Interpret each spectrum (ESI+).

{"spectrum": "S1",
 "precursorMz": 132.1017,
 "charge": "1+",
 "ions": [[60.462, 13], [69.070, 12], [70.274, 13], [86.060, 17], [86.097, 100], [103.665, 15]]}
[M+H]+ of C6H13NO2; a weak lead is Isoleucine, CCC(C)C(N)C(=O)O or something close to it. Class: Carboxylic acids and derivatives. Confidence 0.53. Observed at 1215 s. CE 53.
Chance of each structure for C6H13NO2 [M+H]+: Isoleucine, CCC(C)C(N)C(=O)O 0.26; Leucine, CC(C)CC(N)C(=O)O 0.09; Norleucine, CCCCC(N)C(=O)O 0.03; other 0.62
Peak formulas, by exact mass: 69.070: C5H9+ (CH5NO2 lost); 86.060: C4H8NO+ (C2H6O lost); 86.097: C5H12N+ (CH2O2 lost)

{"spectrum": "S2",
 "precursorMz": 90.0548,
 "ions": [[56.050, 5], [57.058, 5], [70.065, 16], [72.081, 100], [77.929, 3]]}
Composition C3H8NO2+; not identified further. Much of the strong signal is not assigned to this ion. The spectrum may be mixed. Observed at 1215 s. CE 53.

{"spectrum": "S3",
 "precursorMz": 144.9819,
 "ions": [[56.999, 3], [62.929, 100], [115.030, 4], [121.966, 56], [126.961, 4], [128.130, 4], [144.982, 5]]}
Likely inorganic or metal-containing ion. Confidence 0.65. Observed at 1215 s. CE 53.

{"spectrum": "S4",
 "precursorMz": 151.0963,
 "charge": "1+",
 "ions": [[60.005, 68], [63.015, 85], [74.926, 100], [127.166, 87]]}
Composition C6H15O4+; not identified further. Much of the strong signal is not assigned to this ion. Observed at 1215 s. CE 53.

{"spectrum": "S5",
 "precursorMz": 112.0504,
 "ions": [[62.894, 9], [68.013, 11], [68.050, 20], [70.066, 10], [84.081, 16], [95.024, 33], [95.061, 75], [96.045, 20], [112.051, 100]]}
Composition C4H6N3O+; not identified further. The spectrum may be mixed. Observed at 1216 s. CE 53.

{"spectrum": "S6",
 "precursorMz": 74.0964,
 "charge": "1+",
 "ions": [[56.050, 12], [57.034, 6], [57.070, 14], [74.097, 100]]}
Composition C4H12N+; not identified further. Observed at 1218 s. CE 53.

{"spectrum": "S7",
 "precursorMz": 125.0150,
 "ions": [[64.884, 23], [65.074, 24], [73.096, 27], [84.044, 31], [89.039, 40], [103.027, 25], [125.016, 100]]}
Tentative composition C7H6Cl+. A better scan would help confirm this. Observed at 1218 s. CE 53.

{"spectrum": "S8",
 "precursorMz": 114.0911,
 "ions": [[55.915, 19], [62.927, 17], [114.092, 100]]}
Composition C6H12NO+; not identified further. A better scan would help confirm this. The spectrum may be mixed. Observed at 1219 s. CE 53.

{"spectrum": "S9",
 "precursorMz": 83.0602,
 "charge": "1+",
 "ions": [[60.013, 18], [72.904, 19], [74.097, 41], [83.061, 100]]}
Tentative composition C4H7N2+. Observed at 1221 s. CE 53.

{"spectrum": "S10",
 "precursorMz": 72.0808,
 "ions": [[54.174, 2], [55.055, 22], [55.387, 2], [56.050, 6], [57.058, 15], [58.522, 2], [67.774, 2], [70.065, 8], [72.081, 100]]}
Composition C4H10N+; not identified further. Confidence 1.00. Observed at 1222 s. CE 53.
Peak formulas, by exact mass: 55.055: C4H7+ (NH3 lost); 56.050: C3H6N+ (CH4 lost); 72.081: C4H10N+ (precursor)

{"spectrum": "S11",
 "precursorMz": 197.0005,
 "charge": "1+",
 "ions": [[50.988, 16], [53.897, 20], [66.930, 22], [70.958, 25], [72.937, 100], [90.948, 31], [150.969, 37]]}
Likely inorganic or metal-containing ion. Confidence 0.80. Observed at 1222 s. CE 53.

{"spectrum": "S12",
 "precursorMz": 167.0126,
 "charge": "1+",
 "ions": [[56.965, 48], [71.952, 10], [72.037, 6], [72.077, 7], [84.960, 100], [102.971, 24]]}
Likely calcium adduct ion: CaC5H7N2O2+. Confidence 0.75. Observed at 1225 s. CE 53.

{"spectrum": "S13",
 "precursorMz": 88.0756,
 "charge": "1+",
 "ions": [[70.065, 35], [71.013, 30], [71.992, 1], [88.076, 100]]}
Ion C4H10NO+, likely [M+H]+ of C4H9NO; structure open. Confidence 0.77. Observed at 1225 s. CE 53.
Chance of each structure for C4H9NO [M+H]+: 2-(1-Aziridinyl)ethanol, OCCN1CC1 0.33; 3-aminobut-3-en-2-ol, C=C(N)C(C)O 0.06; (1-methylaziridin-2-yl)methanol, CN1CC1CO 0.05; other 0.56
Peak formulas, by exact mass: 70.065: C4H8N+ (H2O lost); 88.076: C4H10NO+ (precursor)

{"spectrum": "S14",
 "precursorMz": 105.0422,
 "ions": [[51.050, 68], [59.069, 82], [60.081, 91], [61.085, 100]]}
Tentative composition C4H6N2Na+. Another ion of the same compound would help confirm this. Observed at 1225 s. CE 53.

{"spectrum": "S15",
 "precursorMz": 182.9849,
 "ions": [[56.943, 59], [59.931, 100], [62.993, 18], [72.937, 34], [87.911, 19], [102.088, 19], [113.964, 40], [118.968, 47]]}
Likely inorganic or metal-containing ion. Confidence 0.80. Observed at 1225 s. CE 53.

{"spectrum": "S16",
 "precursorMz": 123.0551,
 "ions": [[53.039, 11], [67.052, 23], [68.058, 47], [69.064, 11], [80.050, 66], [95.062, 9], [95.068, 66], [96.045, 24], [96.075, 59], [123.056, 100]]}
C6H6N2O, seen as [M+H]+; assigned to Nicotinamide, NC(=O)c1cccnc1. The spectrum may be mixed. Observed at 1225 s. CE 53.

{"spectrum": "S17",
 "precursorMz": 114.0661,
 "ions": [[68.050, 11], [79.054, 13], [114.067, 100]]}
Composition C4H8N3O+; not identified further. A better scan would help confirm this. Observed at 1225 s. CE 53.

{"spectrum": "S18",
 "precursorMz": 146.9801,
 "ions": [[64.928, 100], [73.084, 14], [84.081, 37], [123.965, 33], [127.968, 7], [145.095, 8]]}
Likely inorganic or metal-containing ion. Confidence 0.80. Observed at 1225 s. CE 53.

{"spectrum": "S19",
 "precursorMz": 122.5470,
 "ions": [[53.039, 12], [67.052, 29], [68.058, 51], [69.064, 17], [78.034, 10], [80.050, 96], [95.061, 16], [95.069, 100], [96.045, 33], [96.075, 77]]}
Unknown. Observed at 1225 s. CE 53.

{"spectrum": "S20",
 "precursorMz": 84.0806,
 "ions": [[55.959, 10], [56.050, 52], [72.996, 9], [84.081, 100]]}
Ion C5H10N+, likely [M+H]+ of C5H9N; structure open. Confidence 0.77. The spectrum may be mixed. Observed at 1228 s. CE 53.
Chance of each structure for C5H9N [M+H]+: Pentanenitrile, CCCCC#N 0.33; 2-Methylbutyronitrile, CCC(C)C#N 0.06; other 0.61
Peak formulas, by exact mass: 56.050: C3H6N+ (C2H4 lost); 84.081: C5H10N+ (precursor)

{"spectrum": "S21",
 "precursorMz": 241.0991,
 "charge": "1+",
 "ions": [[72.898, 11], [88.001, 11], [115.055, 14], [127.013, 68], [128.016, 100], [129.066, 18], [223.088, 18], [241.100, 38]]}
Unassigned. Observed at 1228 s. CE 53.

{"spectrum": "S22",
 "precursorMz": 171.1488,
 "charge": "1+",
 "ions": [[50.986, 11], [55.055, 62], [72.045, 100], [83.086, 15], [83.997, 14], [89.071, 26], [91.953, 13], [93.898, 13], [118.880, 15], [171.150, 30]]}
[M+H]+ of C9H18N2O; best candidate, uncertain: 3-Cyclohexyl-1,1-dimethylurea, CN(C)C(=O)NC1CCCCC1. Confidence 0.51. Observed at 1228 s. CE 53.
Chance of each structure for C9H18N2O [M+H]+: 3-Cyclohexyl-1,1-dimethylurea, CN(C)C(=O)NC1CCCCC1 0.51; other 0.49
Peak formulas, by exact mass: 55.055: C4H7+; 72.045: C3H6NO+ (C6H13N lost); 83.086: C6H11+ (C3H8N2O lost); 89.071: C3H9N2O+ (C6H10 lost); 171.150: C9H19N2O+ (precursor)

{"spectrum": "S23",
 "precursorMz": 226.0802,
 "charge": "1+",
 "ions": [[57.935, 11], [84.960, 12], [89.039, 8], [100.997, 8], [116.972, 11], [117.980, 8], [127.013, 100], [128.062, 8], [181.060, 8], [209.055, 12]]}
Composition C12H15ClNO+; not identified further. The selected precursor is its M+2 isotope peak. Observed at 1228 s. CE 53.

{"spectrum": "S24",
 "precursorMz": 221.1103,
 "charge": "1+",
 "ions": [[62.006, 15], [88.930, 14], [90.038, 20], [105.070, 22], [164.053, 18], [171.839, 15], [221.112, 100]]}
[M+H]+ of C12H16N2S; best candidate, uncertain: Xylazine, Cc1cccc(C)c1NC1=NCCCS1. Class: Benzene and substituted derivatives. Confidence 0.64. Observed at 1229 s. CE 53.
Chance of each structure for C12H16N2S [M+H]+: Xylazine, Cc1cccc(C)c1NC1=NCCCS1 0.64; other 0.36
Peak formulas, by exact mass: 62.006: CH4NS+; 90.038: C3H8NS+; 105.070: C8H9+; 164.053: C9H10NS+ (C3H7N lost); 221.112: C12H17N2S+ (precursor)

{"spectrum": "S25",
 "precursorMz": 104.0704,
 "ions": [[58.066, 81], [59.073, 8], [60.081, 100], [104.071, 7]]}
Ion C4H10NO2+, likely [M+H]+ of C4H9NO2; structure open. Confidence 0.74. The spectrum may be mixed. Observed at 1229 s. CE 53.
Peak formulas, by exact mass: 58.066: C3H8N+ (CH2O2 lost); 60.081: C3H10N+ (CO2 lost); 104.071: C4H10NO2+ (precursor)

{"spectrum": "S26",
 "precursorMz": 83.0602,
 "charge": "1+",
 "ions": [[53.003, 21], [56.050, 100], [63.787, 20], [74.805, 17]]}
Ion C4H7N2+, likely [M+H]+ of C4H6N2; structure open. Confidence 0.88. Observed at 1231 s. CE 53.
Chance of each structure for C4H6N2 [M+H]+: Fomepizole, Cc1cn[nH]c1 0.14; 1-Methylimidazole, Cn1ccnc1 0.06; 4-methylimidazole, Cc1cnc[nH]1 0.05; other 0.75
Peak formulas, by exact mass: 56.050: C3H6N+ (HCN lost)

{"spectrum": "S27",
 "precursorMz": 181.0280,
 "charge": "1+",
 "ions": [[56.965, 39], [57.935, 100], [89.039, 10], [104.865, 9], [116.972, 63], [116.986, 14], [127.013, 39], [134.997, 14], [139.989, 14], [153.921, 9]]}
Likely inorganic or metal-containing ion. Confidence 0.80. Observed at 1231 s. CE 53.

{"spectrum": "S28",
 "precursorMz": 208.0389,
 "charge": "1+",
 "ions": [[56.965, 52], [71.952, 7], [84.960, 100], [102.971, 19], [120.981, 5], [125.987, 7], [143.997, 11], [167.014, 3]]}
Likely inorganic or metal-containing ion. Confidence 0.80. Observed at 1231 s. CE 53.

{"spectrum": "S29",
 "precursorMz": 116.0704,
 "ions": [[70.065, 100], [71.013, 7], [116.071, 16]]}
[M+H]+ of C5H9NO2, probably Proline, O=C(O)C1CCCN1. Class: Carboxylic acids and derivatives. A better scan would help confirm this. Confidence 0.76. Observed at 1232 s. CE 53.
Chance of each structure for C5H9NO2 [M+H]+: Proline, O=C(O)C1CCCN1 0.76; other 0.24
Peak formulas, by exact mass: 70.065: C4H8N+ pyrrolinium (proline/pyrrolidine immonium); 71.013: C3H3O2+ (C2H7N lost); 116.071: C5H10NO2+ (precursor)

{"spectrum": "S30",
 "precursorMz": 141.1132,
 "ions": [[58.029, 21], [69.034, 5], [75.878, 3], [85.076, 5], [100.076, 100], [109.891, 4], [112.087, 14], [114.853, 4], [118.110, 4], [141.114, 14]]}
Composition C6H13N4+; not identified further. Much of the strong signal is not assigned to this ion. Observed at 1232 s. CE 53.

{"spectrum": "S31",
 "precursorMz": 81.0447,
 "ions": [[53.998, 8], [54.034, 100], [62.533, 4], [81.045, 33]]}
Ion C4H5N2+, likely [M+H]+ of C4H4N2; structure open. Confidence 0.91. Observed at 1234 s. CE 53.
Chance of each structure: Pyrimidine, c1cncnc1 as [M+H]+ 0.18; 1H-imidazol-5-ylmethanol, OCc1cnc[nH]1 as [M+H-H2O]+ 0.07; Pyrazine, c1cnccn1 as [M+H]+ 0.03; other 0.72
Peak formulas, by exact mass: 54.034: C3H4N+ (HCN lost); 81.045: C4H5N2+ (precursor)

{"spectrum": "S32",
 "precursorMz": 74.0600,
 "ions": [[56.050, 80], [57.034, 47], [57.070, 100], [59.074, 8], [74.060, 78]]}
Ion C3H8NO+, likely [M+H]+ of C3H7NO; structure open. Confidence 0.88. The spectrum may be mixed. Observed at 1235 s. CE 53.
Chance of each structure for C3H7NO [M+H]+: Aminoacetone, CC(=O)CN 0.51; other 0.49
Peak formulas, by exact mass: 56.050: C3H6N+ (H2O lost); 57.034: C3H5O+ (NH3 lost); 74.060: C3H8NO+ (precursor)

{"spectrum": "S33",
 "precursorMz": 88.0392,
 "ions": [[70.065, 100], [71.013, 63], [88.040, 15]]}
Composition C3H6NO2+; not identified further. The spectrum may be mixed. Observed at 1235 s. CE 53.

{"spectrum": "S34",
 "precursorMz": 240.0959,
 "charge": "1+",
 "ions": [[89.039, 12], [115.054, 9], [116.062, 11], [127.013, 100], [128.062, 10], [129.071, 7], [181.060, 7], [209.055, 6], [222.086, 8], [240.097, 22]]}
Composition C13H17ClNO+; not identified further. The selected precursor is its M+2 isotope peak. Observed at 1238 s. CE 53.

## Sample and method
Sample origin: Rattus norvegicus
Mass spectrometer: Thermo Q Exactive Orbitrap
Preparation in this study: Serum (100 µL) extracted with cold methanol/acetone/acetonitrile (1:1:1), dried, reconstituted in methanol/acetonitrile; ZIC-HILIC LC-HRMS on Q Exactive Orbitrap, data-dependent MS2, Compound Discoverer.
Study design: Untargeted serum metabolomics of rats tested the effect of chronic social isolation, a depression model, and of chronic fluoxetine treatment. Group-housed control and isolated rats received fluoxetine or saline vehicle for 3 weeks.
Sample: health: control (group housed); treatment: fluoxetine; time: 3 weeks treatment; dose: 15 mg/kg/day; material: serum
Project: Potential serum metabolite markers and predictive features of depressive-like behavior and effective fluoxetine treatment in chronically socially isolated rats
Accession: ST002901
